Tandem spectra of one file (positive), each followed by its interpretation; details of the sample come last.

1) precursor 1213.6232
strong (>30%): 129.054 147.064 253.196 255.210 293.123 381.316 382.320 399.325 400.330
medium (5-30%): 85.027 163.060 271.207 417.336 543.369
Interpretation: Likely formula C57H96O27 ([M+H]+, ion C57H97O27+). Likely class: Steroids and steroid derivatives. Estimated probability 0.74. Eluted at 328 s.
Peak formulas, by exact mass: 85.027 C4H5O2+; 129.054 C6H9O3+; 147.064 C6H11O4+; 163.060 C6H11O5+; 253.196 C19H25+; 255.210 C19H27+; 271.207 C19H27O+; 293.123 C12H21O8+; 381.316 C27H41O+; 399.325 C27H43O2+; 417.336 C27H45O3+

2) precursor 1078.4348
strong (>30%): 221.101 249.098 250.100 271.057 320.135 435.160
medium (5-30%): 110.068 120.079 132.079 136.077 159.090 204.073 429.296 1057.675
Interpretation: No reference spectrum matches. Formula: undetermined. Eluted at 325 s.

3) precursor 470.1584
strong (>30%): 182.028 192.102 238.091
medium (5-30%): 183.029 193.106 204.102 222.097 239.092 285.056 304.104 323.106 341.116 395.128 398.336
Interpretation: Likely formula C20H27N3O8S ([M+H]+, ion C20H28N3O8S+). Estimated probability 0.75. Eluted at 328 s.
Peak formulas, by exact mass: 182.028 C8H8NO2S+; 192.102 C11H14NO2+; 204.102 C12H14NO2+; 222.097 C8H16NO6+; 285.056 C11H13N2O5S+ (C9H15NO3 lost); 323.106 C15H19N2O4S+ (C5H9NO4 lost); 341.116 C15H21N2O5S+ (C5H7NO3 lost); 395.128 C18H23N2O6S+ (C2H5NO2 lost)

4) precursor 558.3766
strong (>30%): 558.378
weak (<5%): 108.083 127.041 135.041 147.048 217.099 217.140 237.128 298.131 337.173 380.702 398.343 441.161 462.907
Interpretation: Tentative composition C33H52NO6+. This scan alone may not settle the call. Eluted at 342 s.

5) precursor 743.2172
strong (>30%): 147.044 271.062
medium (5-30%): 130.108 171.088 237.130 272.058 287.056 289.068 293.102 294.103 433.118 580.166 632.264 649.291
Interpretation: Tentative composition C36H39O17+. Eluted at 305 s.

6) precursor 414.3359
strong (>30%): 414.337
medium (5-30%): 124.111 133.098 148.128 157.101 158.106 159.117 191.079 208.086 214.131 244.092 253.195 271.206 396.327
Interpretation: [M+H]+ of C27H43NO2; a weak lead is Solasodine, CC1CCC2(NC1)OC1CC3C4CC=C5CC(O)CCC5(C)C4CCC3(C)C1C2C or something close to it. Eluted at 336 s.

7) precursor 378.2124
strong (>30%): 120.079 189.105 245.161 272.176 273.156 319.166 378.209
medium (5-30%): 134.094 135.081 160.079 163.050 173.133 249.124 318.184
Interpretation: Tentative composition C18H28N5O4+. This scan alone may not settle the call. Estimated probability 0.65. Eluted at 301 s.
Peak formulas, by exact mass: 135.081 C9H11O+; 163.050 C8H7N2O2+; 173.133 C13H17+; 245.161 C10H21N4O3+ (C8H7NO lost); 249.124 C13H17N2O3+ (C5H11N3O lost); 272.176 C16H22N3O+ (C2H6N2O3 lost); 273.156 C11H21N4O4+ (C7H7N lost); 319.166 C17H23N2O4+ (CH5N3 lost); 378.209 precursor

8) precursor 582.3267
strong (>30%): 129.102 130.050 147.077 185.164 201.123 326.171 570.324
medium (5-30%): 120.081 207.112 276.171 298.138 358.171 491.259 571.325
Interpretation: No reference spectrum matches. Formula: undetermined. Fragments with one fitting formula: 130.050 C5H8NO3+, 120.081 C8H10N+. Commonly read as 120.081 (phenylalanine immonium), though other structures fit. Eluted at 305 s.

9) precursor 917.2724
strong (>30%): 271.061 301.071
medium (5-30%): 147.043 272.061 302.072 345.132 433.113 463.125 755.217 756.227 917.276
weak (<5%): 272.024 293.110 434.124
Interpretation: Likely formula C43H49O22 ([M]+, ion C43H49O22+). Likely class: Flavonoids. Estimated probability 0.81. Eluted at 333 s.
Possible structures for C43H49O22 [M]+ (probability): Pelargonidin 3-(4'''-feruloylrutinoside)-5-glucoside, COc1cc(C=CC(=O)OC2C(C)OC(OCC3OC(Oc4cc5c(OC6OC(CO)C(O)C(O)C6O)cc(O)cc5[o+]c4-c4ccc(O)cc4)C(O)C(O)C3O)C(O)C2O)ccc1O: 0.27; not listed: 0.73
Peak formulas, by exact mass: 147.043 C9H7O2+; 271.061 C15H11O5+; 301.071 C16H13O6+; 345.132 C19H21O6+; 433.113 C21H21O10+; 463.125 C22H23O11+; 755.217 C37H39O17+ (C6H10O5 lost); 917.276 precursor

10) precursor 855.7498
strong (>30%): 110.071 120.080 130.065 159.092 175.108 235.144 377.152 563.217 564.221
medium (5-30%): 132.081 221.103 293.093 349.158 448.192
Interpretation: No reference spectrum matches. Formula: undetermined. Fragments with one fitting formula: 132.081 C9H10N+, 130.065 C9H8N+. Commonly read as 130.065 (indole methylene), though other structures fit. Eluted at 326 s.

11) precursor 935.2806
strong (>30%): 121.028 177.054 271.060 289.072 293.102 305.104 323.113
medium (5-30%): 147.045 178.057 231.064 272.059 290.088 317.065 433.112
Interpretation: Likely formula C43H50O23 ([M+H]+, ion C43H51O23+). This scan alone may not settle the call. Estimated probability 0.84. Eluted at 308 s.
Possible structures for C43H50O23 [M+H]+ (probability): COc1cc(C=CC(=O)OC2C(C)OC(OCC3OC(OC4=C(c5ccc(O)c(O)c5)OC5=CC(O)C=C(OC6OC(CO)C(O)C(O)C6O)C5=C4)C(O)C(O)C3O)C(O)C2O)ccc1O (in silico): 0.13; not listed: 0.87
Peak formulas, by exact mass: 121.028 C7H5O2+; 177.054 C10H9O3+; 231.064 C13H11O4+; 271.060 C15H11O5+; 289.072 C15H13O6+; 293.102 C15H17O6+; 305.104 C16H17O6+; 317.065 C16H13O7+; 323.113 C16H19O7+; 433.112 C21H21O10+

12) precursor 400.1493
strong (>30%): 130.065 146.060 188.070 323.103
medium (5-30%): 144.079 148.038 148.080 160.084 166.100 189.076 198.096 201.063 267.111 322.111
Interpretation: Likely formula C20H21N3O6 ([M+H]+, ion C20H22N3O6+). This scan alone may not settle the call. Estimated probability 0.85. Eluted at 304 s.
Peak formulas, by exact mass: 130.065 C9H8N+; 144.079 C10H10N+; 146.060 C9H8NO+; 148.038 C8H6NO2+; 166.100 C10H14O2+•; 188.070 C11H10NO2+; 201.063 C8H11NO5+•; 267.111 C16H15N2O2+ (C4H7NO4 lost); 323.103 C18H15N2O4+ (C2H7NO2 lost)

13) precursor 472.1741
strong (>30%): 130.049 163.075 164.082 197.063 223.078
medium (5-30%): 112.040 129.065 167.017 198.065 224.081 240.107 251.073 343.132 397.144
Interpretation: [M+H]+ of C20H29N3O8S; a weak lead is CC(C)(C)c1cc(O)c(SCC(NC(=O)CCC(N)C(=O)O)C(=O)NCC(=O)O)cc1O or something close to it. Likely class: Carboxylic acids and derivatives. Estimated probability 0.50. Eluted at 318 s.
Possible structures for C20H29N3O8S [M+H]+ (probability): CC(C)(C)c1cc(O)c(SCC(NC(=O)CCC(N)C(=O)O)C(=O)NCC(=O)O)cc1O: 0.12; not listed: 0.88
Peak formulas, by exact mass: 112.040 C5H6NO2+; 129.065 C5H9N2O2+; 130.049 C5H8NO3+; 163.075 C10H11O2+; 164.082 C8H10N3O+; 197.063 C10H13O2S+; 223.078 C12H15O2S+; 251.073 C13H15O3S+; 343.132 C15H23N2O5S+ (C5H7NO3 lost); 397.144 C18H25N2O6S+ (C2H5NO2 lost)

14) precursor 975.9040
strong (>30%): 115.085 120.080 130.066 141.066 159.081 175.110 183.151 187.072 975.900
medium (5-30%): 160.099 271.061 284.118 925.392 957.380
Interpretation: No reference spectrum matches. Formula: undetermined. Fragments with one fitting formula: 120.080 C8H10N+, 115.085 C5H11N2O+. Commonly read as 120.080 (phenylalanine immonium), though other structures fit. Eluted at 331 s.

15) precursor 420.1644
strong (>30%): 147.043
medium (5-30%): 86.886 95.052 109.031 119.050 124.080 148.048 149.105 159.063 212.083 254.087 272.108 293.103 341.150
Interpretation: Tentative composition C21H26NO8+. Estimated probability 0.63. Eluted at 300 s.
Peak formulas, by exact mass: 147.043 C9H7O2+; 212.083 C14H12O2+•; 254.087 C8H16NO8+ (C13H10 lost); 272.108 C19H14NO+ (C2H12O7 lost); 293.103 C15H17O6+ (C6H9NO2 lost)

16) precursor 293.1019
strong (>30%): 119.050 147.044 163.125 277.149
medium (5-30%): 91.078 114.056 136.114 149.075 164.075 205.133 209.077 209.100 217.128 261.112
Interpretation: Tentative composition C15H17O6+. Much of the strong signal is not assigned to this ion. Eluted at 304 s.

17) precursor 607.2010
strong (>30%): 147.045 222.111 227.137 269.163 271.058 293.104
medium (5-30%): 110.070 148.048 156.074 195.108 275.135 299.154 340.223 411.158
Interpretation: Tentative composition C29H35O14+. This scan alone may not settle the call. Eluted at 316 s.

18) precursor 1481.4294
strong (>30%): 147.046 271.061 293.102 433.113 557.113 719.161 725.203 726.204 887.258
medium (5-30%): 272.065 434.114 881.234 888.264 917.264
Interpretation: Tentative composition C80H73O28+. Much of the strong signal is not assigned to this ion. Eluted at 300 s.

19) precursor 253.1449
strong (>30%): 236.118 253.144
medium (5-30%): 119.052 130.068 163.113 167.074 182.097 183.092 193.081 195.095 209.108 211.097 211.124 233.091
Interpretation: Tentative composition C15H17N4+. Eluted at 314 s.

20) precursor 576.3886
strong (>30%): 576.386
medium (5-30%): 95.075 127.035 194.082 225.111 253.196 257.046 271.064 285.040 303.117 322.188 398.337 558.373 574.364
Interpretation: Tentative composition C33H54NO7+. Eluted at 339 s.

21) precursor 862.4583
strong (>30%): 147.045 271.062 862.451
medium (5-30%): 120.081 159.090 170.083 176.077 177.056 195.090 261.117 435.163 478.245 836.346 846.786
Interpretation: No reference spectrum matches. Formula: undetermined. Fragments with one fitting formula: 120.081 C8H10N+. Commonly read as 120.081 (phenylalanine immonium), though other structures fit. Eluted at 329 s.

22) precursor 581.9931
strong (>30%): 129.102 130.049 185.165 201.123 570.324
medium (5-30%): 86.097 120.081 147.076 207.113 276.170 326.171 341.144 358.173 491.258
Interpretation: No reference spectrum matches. Formula: undetermined. Fragments with one fitting formula: 120.081 C8H10N+, 86.097 C5H12N+. Commonly read as 120.081 (phenylalanine immonium), 86.097 (leucine or isoleucine immonium), though other structures fit. Eluted at 307 s.

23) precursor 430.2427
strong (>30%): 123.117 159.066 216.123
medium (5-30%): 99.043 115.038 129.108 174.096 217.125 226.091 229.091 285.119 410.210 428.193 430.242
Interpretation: [M+H]+ of C21H35NO8; best candidate, uncertain: COC(=O)CCC(=O)OCCN1C(C)(C)CC(OC(=O)CCC(=O)OC)CC1(C)C. This scan alone may not settle the call. Estimated probability 0.69. Eluted at 299 s.
Possible structures for C21H35NO8 [M+H]+ (probability): COC(=O)CCC(=O)OCCN1C(C)(C)CC(OC(=O)CCC(=O)OC)CC1(C)C: 0.69; not listed: 0.31
Peak formulas, by exact mass: 99.043 C5H7O2+; 115.038 C5H7O3+; 123.117 C9H15+; 159.066 C7H11O4+; 216.123 C10H18NO4+; 226.091 C7H16NO7+; 229.091 C7H17O8+; 285.119 C13H19NO6+•; 430.242 precursor

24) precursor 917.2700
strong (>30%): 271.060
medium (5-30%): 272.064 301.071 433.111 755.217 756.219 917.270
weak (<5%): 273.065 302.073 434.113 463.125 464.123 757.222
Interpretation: Likely formula C43H49O22 ([M]+, ion C43H49O22+). Likely class: Flavonoids. Estimated probability 0.86. Eluted at 299 s.
Possible structures for C43H49O22 [M]+ (probability): Pelargonidin 3-(4'''-feruloylrutinoside)-5-glucoside, COc1cc(C=CC(=O)OC2C(C)OC(OCC3OC(Oc4cc5c(OC6OC(CO)C(O)C(O)C6O)cc(O)cc5[o+]c4-c4ccc(O)cc4)C(O)C(O)C3O)C(O)C2O)ccc1O: 0.27; not listed: 0.73
Peak formulas, by exact mass: 271.060 C15H11O5+; 301.071 C16H13O6+; 433.111 C21H21O10+; 463.125 C22H23O11+; 755.217 C37H39O17+ (C6H10O5 lost); 917.270 precursor

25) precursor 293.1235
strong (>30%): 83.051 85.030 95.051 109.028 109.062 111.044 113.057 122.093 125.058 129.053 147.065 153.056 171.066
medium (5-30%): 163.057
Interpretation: Tentative composition C12H21O8+. This scan alone may not settle the call. Much of the strong signal is not assigned to this ion. Eluted at 345 s.

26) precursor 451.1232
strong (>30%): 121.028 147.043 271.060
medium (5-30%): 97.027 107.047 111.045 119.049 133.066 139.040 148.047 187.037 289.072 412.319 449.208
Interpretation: Likely formula C21H22O11 ([M+H]+, ion C21H23O11+). Estimated probability 0.75. Eluted at 303 s.
Peak formulas, by exact mass: 97.027 C5H5O2+; 111.045 C6H7O2+; 119.049 C8H7O+; 121.028 C7H5O2+; 133.066 C9H9O+; 139.040 C7H7O3+; 147.043 C9H7O2+; 271.060 C15H11O5+ (C6H12O6 lost); 289.072 C15H13O6+ (C6H10O5 lost)

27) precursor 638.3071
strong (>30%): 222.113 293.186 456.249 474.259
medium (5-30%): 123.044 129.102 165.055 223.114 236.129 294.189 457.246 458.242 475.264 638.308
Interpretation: [M+H]+ of C34H43N3O9; best candidate, uncertain: O=C(CCc1ccc(O)c(O)c1)NCCCCN(CCCNC(=O)CCc1ccc(O)c(O)c1)C(=O)CCc1ccc(O)c(O)c1. Likely class: Phenols. Estimated probability 0.58. Eluted at 317 s.
Possible structures for C34H43N3O9 [M+H]+ (probability): O=C(CCc1ccc(O)c(O)c1)NCCCCN(CCCNC(=O)CCc1ccc(O)c(O)c1)C(=O)CCc1ccc(O)c(O)c1: 0.58; not listed: 0.42
Peak formulas, by exact mass: 123.044 C7H7O2+; 129.102 C6H13N2O+; 165.055 C9H9O3+; 222.113 C12H16NO3+; 236.129 C13H18NO3+; 293.186 C16H25N2O3+; 456.249 C25H34N3O5+ (C9H10O4 lost); 458.242 C28H32N3O3+ (C6H12O6 lost); 474.259 C25H36N3O6+ (C9H8O3 lost); 638.308 precursor

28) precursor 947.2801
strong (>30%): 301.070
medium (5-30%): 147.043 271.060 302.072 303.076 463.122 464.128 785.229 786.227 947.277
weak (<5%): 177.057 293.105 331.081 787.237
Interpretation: [M]+ of C44H51O23; a weak lead is COc1cc(C=CC(=O)OC2C(C)OC(OCC3OC(Oc4cc5c(OC6OC(CO)C(O)C(O)C6O)cc(O)cc5[o+]c4-c4ccc(O)c(OC)c4)C(O)C(O)C3O)C(O)C2O)ccc1O or something close to it. Likely class: Flavonoids. Estimated probability 0.53. Eluted at 301 s.
Possible structures for C44H51O23 [M]+ (probability): COc1cc(C=CC(=O)OC2C(C)OC(OCC3OC(Oc4cc5c(OC6OC(CO)C(O)C(O)C6O)cc(O)cc5[o+]c4-c4ccc(O)c(OC)c4)C(O)C(O)C3O)C(O)C2O)ccc1O: 0.16; not listed: 0.84
Peak formulas, by exact mass: 147.043 C9H7O2+; 271.060 C15H11O5+; 301.070 C16H13O6+; 331.081 C17H15O7+; 463.122 C22H23O11+; 785.229 C38H41O18+ (C6H10O5 lost); 947.277 precursor

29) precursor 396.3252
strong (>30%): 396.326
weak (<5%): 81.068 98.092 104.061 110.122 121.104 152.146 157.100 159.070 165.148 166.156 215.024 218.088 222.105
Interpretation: Tentative composition C27H42NO+. This scan alone may not settle the call. Eluted at 341 s.

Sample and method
Source: Solanum tuberosum
MS platform: maXis Impact
Study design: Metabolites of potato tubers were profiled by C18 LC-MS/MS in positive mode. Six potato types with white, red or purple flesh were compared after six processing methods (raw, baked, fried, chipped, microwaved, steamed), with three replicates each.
This injection: material: potato tuber; strain: All Red; method: C18 reversed-phase, positive polarity, maXis Impact; flesh color: Red; treatment: Fries
Data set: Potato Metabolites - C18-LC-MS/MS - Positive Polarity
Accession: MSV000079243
